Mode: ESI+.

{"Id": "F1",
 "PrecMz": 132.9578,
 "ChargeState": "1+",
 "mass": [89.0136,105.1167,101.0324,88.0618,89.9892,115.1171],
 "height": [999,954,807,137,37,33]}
Likely inorganic or metal-containing ion. A better scan would help confirm this. Confidence 0.67. Retention 10.3 min.

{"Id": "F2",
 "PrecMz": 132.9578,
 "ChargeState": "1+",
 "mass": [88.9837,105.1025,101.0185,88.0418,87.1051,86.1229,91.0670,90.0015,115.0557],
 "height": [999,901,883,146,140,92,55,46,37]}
Likely inorganic or metal-containing ion. A better scan would help confirm this. Confidence 0.70. Retention 10.3 min.

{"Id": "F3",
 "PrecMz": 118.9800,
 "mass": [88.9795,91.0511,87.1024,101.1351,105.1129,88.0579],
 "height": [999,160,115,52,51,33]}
Likely inorganic or metal-containing ion. A better scan would help confirm this. Confidence 0.78. Retention 10.3 min.

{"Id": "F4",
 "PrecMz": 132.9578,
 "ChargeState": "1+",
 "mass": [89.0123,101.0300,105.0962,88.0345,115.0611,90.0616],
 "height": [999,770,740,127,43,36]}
Likely inorganic or metal-containing ion. A better scan would help confirm this. Confidence 0.71. Retention 10.3 min.

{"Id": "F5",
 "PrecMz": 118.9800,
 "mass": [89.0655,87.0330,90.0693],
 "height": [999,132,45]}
Likely inorganic or metal-containing ion. A better scan would help confirm this. Confidence 0.78. Retention 10.4 min.

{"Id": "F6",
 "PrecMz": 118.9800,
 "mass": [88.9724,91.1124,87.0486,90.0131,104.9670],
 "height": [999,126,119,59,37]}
Likely inorganic or metal-containing ion. A better scan would help confirm this. Confidence 0.78. Retention 10.3 min.

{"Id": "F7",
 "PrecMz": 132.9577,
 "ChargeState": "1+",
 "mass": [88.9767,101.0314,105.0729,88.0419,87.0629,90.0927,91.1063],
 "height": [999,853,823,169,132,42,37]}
Likely inorganic or metal-containing ion. A better scan would help confirm this. Confidence 0.70. Retention 10.3 min.

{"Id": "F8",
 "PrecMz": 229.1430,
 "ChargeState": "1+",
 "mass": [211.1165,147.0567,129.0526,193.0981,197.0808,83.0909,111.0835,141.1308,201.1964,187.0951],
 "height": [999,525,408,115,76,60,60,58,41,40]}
Composition C12H21O4+; not identified further. A better scan would help confirm this. Some main peaks are unassigned, so the spectrum may be mixed. Retention 10.4 min.

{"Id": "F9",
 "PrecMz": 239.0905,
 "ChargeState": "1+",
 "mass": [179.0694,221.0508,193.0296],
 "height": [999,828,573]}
Composition C12H15O5+; not identified further. A better scan would help confirm this. Some main peaks are unassigned, so the spectrum may be mixed. Retention 10.3 min.

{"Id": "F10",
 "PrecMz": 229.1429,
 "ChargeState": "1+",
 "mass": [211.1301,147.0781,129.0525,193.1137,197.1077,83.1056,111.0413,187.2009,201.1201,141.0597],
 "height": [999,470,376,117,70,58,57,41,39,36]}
Best ion formula, uncertain: C12H21O4+. A better scan would help confirm this. Retention 10.3 min.

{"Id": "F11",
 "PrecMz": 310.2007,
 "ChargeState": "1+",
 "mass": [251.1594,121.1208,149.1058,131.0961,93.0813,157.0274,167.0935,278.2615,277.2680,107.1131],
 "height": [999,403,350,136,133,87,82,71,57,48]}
Best ion formula, uncertain: C15H29NNaO4+. Another ion of the same compound would help confirm this. Confidence 0.85. Retention 10.4 min.
Fragment ions: 251.1594 C13H24NaO3+ (loss of C2H5NO)

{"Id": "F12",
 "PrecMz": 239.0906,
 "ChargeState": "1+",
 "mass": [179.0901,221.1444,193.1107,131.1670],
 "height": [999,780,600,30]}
Best ion formula, uncertain: C12H15O5+. A better scan would help confirm this. Some main peaks are unassigned, so the spectrum may be mixed. Retention 10.3 min.

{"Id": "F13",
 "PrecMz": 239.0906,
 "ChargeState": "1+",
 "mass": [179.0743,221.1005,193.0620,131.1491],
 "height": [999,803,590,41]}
Best ion formula, uncertain: C12H15O5+. A better scan would help confirm this. Some main peaks are unassigned, so the spectrum may be mixed. Retention 10.4 min.

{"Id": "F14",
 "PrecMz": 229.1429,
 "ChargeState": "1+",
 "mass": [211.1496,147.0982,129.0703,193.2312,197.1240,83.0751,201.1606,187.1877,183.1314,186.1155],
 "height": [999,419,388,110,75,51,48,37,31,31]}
Best ion formula, uncertain: C12H21O4+. A better scan would help confirm this. Some main peaks are unassigned, so the spectrum may be mixed. Retention 10.3 min.

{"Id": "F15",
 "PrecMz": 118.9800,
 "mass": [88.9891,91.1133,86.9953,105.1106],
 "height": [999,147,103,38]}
Likely inorganic or metal-containing ion. A better scan would help confirm this. Confidence 0.78. Retention 10.4 min.

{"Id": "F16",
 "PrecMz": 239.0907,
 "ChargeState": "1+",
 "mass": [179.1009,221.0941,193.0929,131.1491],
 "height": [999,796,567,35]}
Best ion formula, uncertain: C12H15O5+. A better scan would help confirm this. Some main peaks are unassigned, so the spectrum may be mixed. Retention 10.3 min.

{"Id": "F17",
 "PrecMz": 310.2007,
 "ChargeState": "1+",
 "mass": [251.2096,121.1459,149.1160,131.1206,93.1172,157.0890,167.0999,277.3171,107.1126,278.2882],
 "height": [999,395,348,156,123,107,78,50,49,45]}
Best ion formula, uncertain: C15H29NNaO4+. Another ion of the same compound would help confirm this. Retention 10.3 min.

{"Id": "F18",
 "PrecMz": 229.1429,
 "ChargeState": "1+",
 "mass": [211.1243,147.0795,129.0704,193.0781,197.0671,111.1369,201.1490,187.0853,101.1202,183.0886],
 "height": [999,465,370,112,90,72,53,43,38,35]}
Best ion formula, uncertain: C12H21O4+. A better scan would help confirm this. Some main peaks are unassigned, so the spectrum may be mixed. Retention 10.3 min.

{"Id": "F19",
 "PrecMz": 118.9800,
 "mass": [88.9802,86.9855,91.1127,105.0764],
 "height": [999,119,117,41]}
Likely inorganic or metal-containing ion. A better scan would help confirm this. Confidence 0.78. Retention 10.3 min.

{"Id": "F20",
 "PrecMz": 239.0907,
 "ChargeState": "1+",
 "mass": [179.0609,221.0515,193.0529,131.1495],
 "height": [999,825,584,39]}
Best ion formula, uncertain: C12H15O5+. A better scan would help confirm this. Some main peaks are unassigned, so the spectrum may be mixed. Retention 10.4 min.

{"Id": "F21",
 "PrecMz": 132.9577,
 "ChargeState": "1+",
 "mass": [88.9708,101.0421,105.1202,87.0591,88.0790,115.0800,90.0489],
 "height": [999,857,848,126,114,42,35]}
Likely inorganic or metal-containing ion. A better scan would help confirm this. Confidence 0.70. Retention 10.3 min.

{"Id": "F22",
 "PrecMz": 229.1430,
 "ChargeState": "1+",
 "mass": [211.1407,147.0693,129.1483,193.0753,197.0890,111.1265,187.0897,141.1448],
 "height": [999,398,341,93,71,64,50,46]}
Best ion formula, uncertain: C12H21O4+. A better scan would help confirm this. Some main peaks are unassigned, so the spectrum may be mixed. Retention 10.4 min.

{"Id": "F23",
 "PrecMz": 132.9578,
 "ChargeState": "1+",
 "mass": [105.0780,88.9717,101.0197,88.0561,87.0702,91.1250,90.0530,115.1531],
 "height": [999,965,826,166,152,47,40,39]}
Likely inorganic or metal-containing ion. A better scan would help confirm this. Confidence 0.61. Retention 10.4 min.

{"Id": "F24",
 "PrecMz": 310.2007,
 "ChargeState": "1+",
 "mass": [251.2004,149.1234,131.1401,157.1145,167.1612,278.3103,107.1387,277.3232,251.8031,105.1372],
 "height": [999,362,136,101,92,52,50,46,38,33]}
C15H29NNaO4+; most likely C15H29NO4 as [M+Na]+. No structure assigned. Class: Fatty Acyls. Another ion of the same compound would help confirm this. Confidence 0.72. Retention 10.3 min.
Fragment ions: 251.2004 C14H28NaO2+ (loss of CHNO2)

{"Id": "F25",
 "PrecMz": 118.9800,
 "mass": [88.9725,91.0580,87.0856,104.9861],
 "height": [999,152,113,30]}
Likely inorganic or metal-containing ion. A better scan would help confirm this. Confidence 0.78. Retention 10.3 min.

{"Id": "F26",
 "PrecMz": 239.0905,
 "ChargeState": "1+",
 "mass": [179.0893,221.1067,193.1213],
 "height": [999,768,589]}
Best ion formula, uncertain: C12H15O5+. A better scan would help confirm this. Some main peaks are unassigned, so the spectrum may be mixed. Retention 10.3 min.

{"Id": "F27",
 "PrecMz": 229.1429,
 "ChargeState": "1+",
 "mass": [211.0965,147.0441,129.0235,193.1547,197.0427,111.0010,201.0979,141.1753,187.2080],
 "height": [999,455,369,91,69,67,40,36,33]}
Best ion formula, uncertain: C12H21O4+. A better scan would help confirm this. Some main peaks are unassigned, so the spectrum may be mixed. Retention 10.3 min.

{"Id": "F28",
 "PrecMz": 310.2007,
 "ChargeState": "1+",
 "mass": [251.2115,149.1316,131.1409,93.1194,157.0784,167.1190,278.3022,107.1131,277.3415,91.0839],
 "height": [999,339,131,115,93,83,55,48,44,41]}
Composition C15H29NNaO4+; not identified further. Another ion of the same compound would help confirm this. Retention 10.4 min.

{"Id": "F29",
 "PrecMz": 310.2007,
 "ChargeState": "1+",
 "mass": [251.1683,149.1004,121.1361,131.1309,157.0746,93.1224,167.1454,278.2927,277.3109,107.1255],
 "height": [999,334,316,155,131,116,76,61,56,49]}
Best ion formula, uncertain: C15H29NNaO4+. Another ion of the same compound would help confirm this. Some main peaks are unassigned, so the spectrum may be mixed. Retention 10.3 min.

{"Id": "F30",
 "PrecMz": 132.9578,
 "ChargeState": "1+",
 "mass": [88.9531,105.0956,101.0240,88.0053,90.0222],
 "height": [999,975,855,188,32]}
Likely inorganic or metal-containing ion. A better scan would help confirm this. Confidence 0.70. Retention 10.4 min.

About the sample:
Organism or sample type: Homo sapiens
Acquired on: LTQ Orbitrap Velos (Thermo Scientific)
Material: maternal plasma
Dataset: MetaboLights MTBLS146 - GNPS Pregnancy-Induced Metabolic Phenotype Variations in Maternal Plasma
Keywords: Homo sapiens
